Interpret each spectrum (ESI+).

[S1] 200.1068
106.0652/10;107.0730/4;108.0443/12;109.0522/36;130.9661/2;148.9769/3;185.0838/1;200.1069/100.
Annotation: Tentatively 3-(4-methylanilino)phenol, Cc1ccc(Nc2cccc(O)c2)cc1 or a related isomer (C13H13NO, [M+H]+). Class: Benzene and substituted derivatives. Elutes at 646 s.
Peak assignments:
- 106.0652 C7H8N+ loss of C6H6O
- 107.0730 C7H9N+•
- 108.0443 C6H6NO+ loss of C7H8
- 109.0522 C6H7NO+•
- 200.1069 C13H14NO+ (precursor)

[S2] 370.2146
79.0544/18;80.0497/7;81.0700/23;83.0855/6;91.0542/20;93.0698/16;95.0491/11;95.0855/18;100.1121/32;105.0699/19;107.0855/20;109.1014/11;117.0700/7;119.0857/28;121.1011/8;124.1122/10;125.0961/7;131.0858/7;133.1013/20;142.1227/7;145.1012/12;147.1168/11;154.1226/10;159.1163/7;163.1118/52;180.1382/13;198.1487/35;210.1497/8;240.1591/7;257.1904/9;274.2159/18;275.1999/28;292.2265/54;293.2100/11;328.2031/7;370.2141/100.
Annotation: Mass differences fit C2H2O to 328.2031. Low-mass fragments fit 163.1118 C11H15O+, 159.1163 C12H15+, 154.1226 C9H16NO+, 147.1168 C11H15+, 145.1012 C11H13+, 142.1227 C8H16NO+, 133.1013 C10H13+, 131.0858 C10H11+, 125.0961 C8H13O+, 124.1122 C8H14N+, 121.1011 C9H13+, 119.0857 C9H11+, 117.0700 C9H9+, 109.1014 C8H13+, 107.0855 C8H11+, 105.0699 C8H9+, 100.1121 C6H14N+, 95.0855 C7H11+, 95.0491 C6H7O+, 93.0698 C7H9+, 91.0542 C7H7+, 83.0855 C6H11+, 81.0700 C6H9+, 80.0497 C5H6N+, 79.0544 C6H7+. Elutes at 650 s.

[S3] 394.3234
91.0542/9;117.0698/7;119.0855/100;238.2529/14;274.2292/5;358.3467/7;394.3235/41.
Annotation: Low-mass fragments fit 119.0855 C9H11+, 117.0698 C9H9+, 91.0542 C7H7+. Elutes at 647 s.

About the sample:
Source: Solanum lycopersicum
Instrument: Q Exactive
Extract: methanol-water (1:1)
Method: Scherzo column, positive ESI, Q Exactive
Material: Seedling
Time: 1 days post planting
Title: Tomato Endophyte Positive Mode
Keywords: Tomato, Endophyte
Repository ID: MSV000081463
